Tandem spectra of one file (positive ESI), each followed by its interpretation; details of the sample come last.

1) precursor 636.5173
strong (>30%): 277.215 [C18H29O2+]
medium (5-30%): 81.070 [C6H9+] 93.071 95.086 [C7H11+] 109.100 [C8H13+] 121.103 123.116 [C9H15+] 135.117 147.116 149.131 163.149 171.117 193.125 207.138 217.195 [C16H25+] 241.195 259.203 [C18H27O+] 278.219
-> Ion C38H70NO6+, likely [M+NH4]+ of C38H66O6; structure open. Confidence 0.85. Elutes at 16.1 min.

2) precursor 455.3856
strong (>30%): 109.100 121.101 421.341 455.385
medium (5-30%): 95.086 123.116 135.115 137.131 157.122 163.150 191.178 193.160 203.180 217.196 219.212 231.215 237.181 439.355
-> Best ion formula, uncertain: C31H51O2+. Elutes at 16.1 min.

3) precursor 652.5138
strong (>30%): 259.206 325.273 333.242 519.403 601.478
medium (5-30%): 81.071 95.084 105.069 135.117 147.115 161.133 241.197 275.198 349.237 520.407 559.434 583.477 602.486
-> By mass alone: 105.069 C8H9+. Formula: undetermined. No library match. Elutes at 16.1 min.

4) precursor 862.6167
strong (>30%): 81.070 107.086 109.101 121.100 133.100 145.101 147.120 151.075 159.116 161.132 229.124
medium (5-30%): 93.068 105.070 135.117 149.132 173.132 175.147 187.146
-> By mass alone: 159.116 C12H15+, 109.101 C8H13+, 105.070 C8H9+, 93.068 C7H9+, 81.070 C6H9+. Formula: undetermined. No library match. Elutes at 16.1 min.

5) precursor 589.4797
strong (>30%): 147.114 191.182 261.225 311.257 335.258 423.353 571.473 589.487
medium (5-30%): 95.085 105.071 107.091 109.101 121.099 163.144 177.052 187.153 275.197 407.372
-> By mass alone: 109.101 C8H13+, 95.085 C7H11+. Formula: undetermined. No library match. Elutes at 16.1 min.

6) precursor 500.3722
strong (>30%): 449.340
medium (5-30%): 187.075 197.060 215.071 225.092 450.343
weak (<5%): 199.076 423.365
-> Best ion formula, uncertain: C31H50NO4+. Elutes at 16.1 min.

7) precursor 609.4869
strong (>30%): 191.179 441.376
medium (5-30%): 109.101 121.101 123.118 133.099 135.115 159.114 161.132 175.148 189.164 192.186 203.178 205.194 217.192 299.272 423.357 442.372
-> By mass alone: 109.101 C8H13+. Formula: undetermined. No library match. Elutes at 16.1 min.

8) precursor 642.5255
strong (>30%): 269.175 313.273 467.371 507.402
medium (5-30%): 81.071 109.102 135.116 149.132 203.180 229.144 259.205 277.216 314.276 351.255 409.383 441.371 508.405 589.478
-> Formula: undetermined. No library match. Elutes at 16.2 min.

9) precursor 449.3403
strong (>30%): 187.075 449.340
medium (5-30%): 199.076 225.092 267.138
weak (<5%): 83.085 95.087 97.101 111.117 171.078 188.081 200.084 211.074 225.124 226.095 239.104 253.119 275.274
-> By mass alone: 111.117 C8H15+, 97.101 C7H13+, 83.085 C6H11+. Formula: undetermined. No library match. Elutes at 16.2 min.

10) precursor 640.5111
strong (>30%): 259.205 [C18H27O+] 313.273 [C19H37O3+] 333.241 [C21H33O3+] 467.372 [C28H51O5+ (C9H19NO2 lost)] 589.483
medium (5-30%): 93.070 [C7H9+] 95.085 [C7H11+] 107.084 [C8H11+] 109.101 [C8H13+] 121.101 133.101 147.117 241.195 [C18H25+] 275.198 [C18H27O2+] 311.257 [C19H35O3+] 314.278 335.257 [C21H35O3+] 571.473
-> Best ion formula, uncertain: C37H70NO7+. The call may need more than this one scan. Confidence 0.66. Elutes at 16.2 min.

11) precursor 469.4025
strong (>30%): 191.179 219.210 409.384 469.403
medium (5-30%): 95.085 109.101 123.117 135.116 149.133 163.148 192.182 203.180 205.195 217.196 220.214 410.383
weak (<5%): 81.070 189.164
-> By mass alone: 163.148 C12H19+, 123.117 C9H15+, 109.101 C8H13+, 95.085 C7H11+. Formula: undetermined. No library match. Elutes at 16.2 min.

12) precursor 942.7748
strong (>30%): 463.379 [C32H49NO+•]
medium (5-30%): 177.090 [C11H13O2+] 445.368 [C32H47N+•] 464.381
weak (<5%): 446.370
-> Best ion formula, uncertain: C58H104NO8+. This ion alone may not settle the call. Confidence 0.78. Elutes at 16.2 min.

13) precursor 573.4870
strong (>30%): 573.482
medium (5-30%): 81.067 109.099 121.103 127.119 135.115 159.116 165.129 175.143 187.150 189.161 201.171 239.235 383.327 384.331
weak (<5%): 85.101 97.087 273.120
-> Best ion formula, uncertain: C37H65O4+. Elutes at 16.3 min.

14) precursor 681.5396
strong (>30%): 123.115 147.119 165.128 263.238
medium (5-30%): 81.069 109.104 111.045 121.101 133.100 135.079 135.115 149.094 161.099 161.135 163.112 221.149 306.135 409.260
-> By mass alone: 123.115 C9H15+, 81.069 C6H9+. Formula: undetermined. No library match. Elutes at 16.3 min.

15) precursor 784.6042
strong (>30%): 203.179 [C15H23+] 325.287 [C24H37+] 407.367 441.373
medium (5-30%): 95.085 [C7H11+] 109.100 [C8H13+] 121.100 147.116 149.131 161.134 163.146 [C12H19+] 175.147 [C13H19+] 177.163 [C13H21+] 187.147 [C14H19+] 191.179 217.193 [C16H25+] 229.195 408.370
-> Ion C48H82NO7+, likely [M+NH4]+ of C48H78O7; structure open. Confidence 0.80. Elutes at 16.3 min.

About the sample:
Organism: Euphorbia lagascae
MS platform: maXis
Sample metadata: setting: botanical garden greenhouse; extract: ethyl acetate then acetonitrile; material: whole plant, pooled specimens; method: LC-MS/MS reverse phase C18, ESI positive, qTOF maXis II
Study: Metabolomic profiles of 43 Euphorbia species
Tags: Euphorbia, LC-MS
MassIVE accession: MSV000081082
